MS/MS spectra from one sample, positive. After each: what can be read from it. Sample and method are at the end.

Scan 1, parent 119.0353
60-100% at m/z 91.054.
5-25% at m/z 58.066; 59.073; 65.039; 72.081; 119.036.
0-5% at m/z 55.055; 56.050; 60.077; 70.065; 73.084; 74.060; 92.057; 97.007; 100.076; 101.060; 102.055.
The ion is C5H3N4+. Another ion of the same compound would help confirm this. RT = 20 s

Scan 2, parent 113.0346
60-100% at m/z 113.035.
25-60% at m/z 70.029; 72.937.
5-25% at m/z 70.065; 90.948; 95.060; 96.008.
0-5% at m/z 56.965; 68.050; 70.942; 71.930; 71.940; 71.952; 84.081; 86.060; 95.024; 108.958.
Assigned ions: 96.008 C4H2NO2+, 70.029 C3H4NO+. [M+H]+ of C4H4N2O2, probably Uracil, O=c1cc[nH]c(=O)[nH]1. RT = 21 s

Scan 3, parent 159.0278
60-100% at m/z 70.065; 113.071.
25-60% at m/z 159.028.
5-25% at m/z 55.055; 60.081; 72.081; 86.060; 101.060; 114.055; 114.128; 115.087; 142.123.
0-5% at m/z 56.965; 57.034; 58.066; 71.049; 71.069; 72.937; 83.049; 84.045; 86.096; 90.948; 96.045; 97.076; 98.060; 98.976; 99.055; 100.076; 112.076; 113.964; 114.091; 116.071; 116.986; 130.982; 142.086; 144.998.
The ion is C5H4N4NaO+. May be an in-source fragment. Much of the strong signal is not assigned to this ion. RT = 22 s

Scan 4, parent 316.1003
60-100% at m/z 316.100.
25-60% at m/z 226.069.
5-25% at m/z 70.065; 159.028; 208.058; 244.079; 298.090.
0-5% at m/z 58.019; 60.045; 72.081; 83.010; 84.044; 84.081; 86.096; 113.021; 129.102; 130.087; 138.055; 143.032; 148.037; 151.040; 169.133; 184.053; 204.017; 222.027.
Peaks explained: 244.079 C8H15NNaO6+, 226.069 C8H13NNaO5+, 208.058 C8H11NNaO4+. Tentatively N-Acetylmuramic Acid, CC(=O)NC1C(O)OC(CO)C(O)C1OC(C)C(=O)O (C11H19NO8, [M+Na]+). Class: Organooxygen compounds. (p = 0.67). RT = 22 s.
Candidates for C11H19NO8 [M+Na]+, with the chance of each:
  N-Acetylmuramic Acid, CC(=O)NC1C(O)OC(CO)C(O)C1OC(C)C(=O)O, p=75%
  something else, p=25%

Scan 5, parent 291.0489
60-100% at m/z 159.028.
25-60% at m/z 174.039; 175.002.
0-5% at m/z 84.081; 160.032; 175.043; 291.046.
Tentatively Deoxyinosine, O=c1[nH]cnc2c1ncn2C1CC(O)C(CO)O1 (C10H12N4O4, [M+K]+). (p = 0.61). RT = 22 s.
Candidates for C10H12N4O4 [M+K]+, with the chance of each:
  Deoxyinosine, O=c1[nH]cnc2c1ncn2C1CC(O)C(CO)O1, p=61%
  something else, p=39%

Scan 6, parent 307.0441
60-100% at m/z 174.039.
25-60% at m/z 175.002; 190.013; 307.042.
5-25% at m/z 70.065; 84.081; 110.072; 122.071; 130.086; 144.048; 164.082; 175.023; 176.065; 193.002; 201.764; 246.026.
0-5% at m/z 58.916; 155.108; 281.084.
Fragments: 164.082 C8H10N3O+, 84.081 C5H10N+, 70.065 C4H8N+. Tentatively Inosine, O=c1nc[nH]c2c1ncn2C1OC(CO)C(O)C1O (C10H12N4O5, [M+K]+). (p = 0.64). RT = 23 s

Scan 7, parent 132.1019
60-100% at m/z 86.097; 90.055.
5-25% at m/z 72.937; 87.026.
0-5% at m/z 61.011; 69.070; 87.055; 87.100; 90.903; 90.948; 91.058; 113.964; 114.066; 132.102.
Main product ions: 90.055 C3H8NO2+, 86.097 C5H12N+. Tentatively Leucine, CC(C)CC(N)C(=O)O or a related isomer (C6H13NO2, [M+H]+). Class: Carboxylic acids and derivatives. (p = 0.54). RT = 23 s.
Candidates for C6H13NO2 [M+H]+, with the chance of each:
  Leucine, CC(C)CC(N)C(=O)O, p=54%
  Isoleucine, CCC(C)C(N)C(=O)O, p=6%
  something else, p=40%

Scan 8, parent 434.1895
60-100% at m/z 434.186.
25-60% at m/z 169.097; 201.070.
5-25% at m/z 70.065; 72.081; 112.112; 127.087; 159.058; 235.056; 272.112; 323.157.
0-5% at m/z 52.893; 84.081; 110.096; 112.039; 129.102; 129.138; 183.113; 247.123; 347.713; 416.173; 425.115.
Ranked ion formulas (unconfirmed): C25H28N3O2S+, score 0.42. By mass alone: 169.097 C8H13N2O2+, 129.102 C6H13N2O+, 127.087 C6H11N2O+, 112.112 C7H14N+, 112.039 C5H6NO2+, 84.081 C5H10N+, 72.081 C4H10N+, 70.065 C4H8N+. RT = 24 s

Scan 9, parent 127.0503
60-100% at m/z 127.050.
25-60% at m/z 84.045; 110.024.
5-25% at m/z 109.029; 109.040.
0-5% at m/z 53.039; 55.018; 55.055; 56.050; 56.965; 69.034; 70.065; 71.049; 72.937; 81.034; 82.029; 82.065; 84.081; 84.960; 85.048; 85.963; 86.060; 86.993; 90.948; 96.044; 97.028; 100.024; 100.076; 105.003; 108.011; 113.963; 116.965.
Fragment formulas: 110.024 C5H4NO2+, 109.040 C5H5N2O+, 84.045 C4H6NO+. [M+H]+ of C5H6N2O2, probably Thymine, Cc1cnc(O)nc1O. Class: Diazines. (p = 0.87). RT = 24 s.
Candidates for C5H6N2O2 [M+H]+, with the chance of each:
  Thymine, Cc1cnc(O)nc1O, p=87%
  something else, p=13%

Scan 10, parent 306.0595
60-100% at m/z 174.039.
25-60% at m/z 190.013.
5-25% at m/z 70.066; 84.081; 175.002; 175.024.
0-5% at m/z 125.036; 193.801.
Tentative composition C10H13KN5O4+. Another ion of the same compound would help confirm this. (p = 0.55). RT = 25 s

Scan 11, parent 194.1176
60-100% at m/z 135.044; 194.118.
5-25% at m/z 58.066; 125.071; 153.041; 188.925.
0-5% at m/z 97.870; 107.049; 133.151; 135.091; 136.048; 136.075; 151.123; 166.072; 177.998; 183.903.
Ion C11H16NO2+, likely [M+H]+ of C11H15NO2; structure open. A better scan would help confirm this. (p = 0.85). RT = 26 s

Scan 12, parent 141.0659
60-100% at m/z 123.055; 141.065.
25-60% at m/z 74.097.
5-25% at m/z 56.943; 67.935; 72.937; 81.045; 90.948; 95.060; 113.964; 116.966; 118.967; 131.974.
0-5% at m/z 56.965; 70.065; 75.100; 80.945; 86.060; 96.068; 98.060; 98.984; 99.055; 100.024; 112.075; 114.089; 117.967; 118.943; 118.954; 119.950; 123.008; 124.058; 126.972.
Ion C6H9N2O2+, likely [M+H]+ of C6H8N2O2; structure open. (p = 0.77). RT = 26 s.
Candidates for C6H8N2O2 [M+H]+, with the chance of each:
  imidazole propionate, O=C(O)CCc1c[nH]cn1, p=34%
  something else, p=66%

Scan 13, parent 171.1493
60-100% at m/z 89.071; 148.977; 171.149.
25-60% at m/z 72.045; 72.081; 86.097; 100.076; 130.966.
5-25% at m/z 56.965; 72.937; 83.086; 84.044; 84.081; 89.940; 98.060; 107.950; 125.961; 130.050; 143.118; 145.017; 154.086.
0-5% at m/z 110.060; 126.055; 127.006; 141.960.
Assigned ions: 89.071 C3H9N2O+, 86.097 C5H12N+, 72.081 C4H10N+, 72.045 C3H6NO+. Tentative composition C9H19N2O+. (p = 0.86). RT = 27 s

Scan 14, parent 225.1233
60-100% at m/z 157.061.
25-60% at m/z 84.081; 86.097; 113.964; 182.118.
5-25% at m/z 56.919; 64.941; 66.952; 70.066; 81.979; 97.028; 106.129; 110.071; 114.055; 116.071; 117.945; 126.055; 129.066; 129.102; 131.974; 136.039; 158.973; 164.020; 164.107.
Fragments: 182.118 C10H16NO2+, 157.061 C6H9N2O3+, 86.097 C5H12N+, 84.081 C5H10N+. Ion C11H17N2O3+, likely [M+H]+ of C11H16N2O3; structure open. (p = 0.78). RT = 27 s.
Candidates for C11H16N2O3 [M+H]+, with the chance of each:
  5-ethyl-5-(3-methylbut-2-enyl)-1,3-diazinane-2,4,6-trione, CCC1(CC=C(C)C)C(=O)NC(=O)NC1=O, p=23%
  5-ethyl-5-[(E)-pent-2-enyl]-1,3-diazinane-2,4,6-trione, CCC=CCC1(CC)C(=O)NC(=O)NC1=O, p=4%
  CC(C)=CCC1(C)C(=O)NC(=O)N(C)C1=O, p=4%
  something else, p=69%

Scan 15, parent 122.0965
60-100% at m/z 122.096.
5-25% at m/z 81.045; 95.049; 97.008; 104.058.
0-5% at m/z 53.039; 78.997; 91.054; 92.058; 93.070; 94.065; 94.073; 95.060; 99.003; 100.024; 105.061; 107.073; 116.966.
Main product ions: 93.070 C7H9+, 53.039 C4H5+. The ion is C8H12N+. RT = 28 s

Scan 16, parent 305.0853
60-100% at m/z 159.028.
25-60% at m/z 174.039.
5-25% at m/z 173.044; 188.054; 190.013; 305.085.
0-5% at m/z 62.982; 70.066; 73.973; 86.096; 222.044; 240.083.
Mass differences fit C5H8O4 to 173.044, C6H10O4 to 159.028. RT = 28 s

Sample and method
Source: Rattus norvegicus
Acquired on: Q Exactive
Sample metadata: method: C18 reverse phase, positive mode, Q Exactive; setting: site NY; material: cecum; extract: 50% MeOH
Data set: CMI - SEED - Cecum Metabolomics
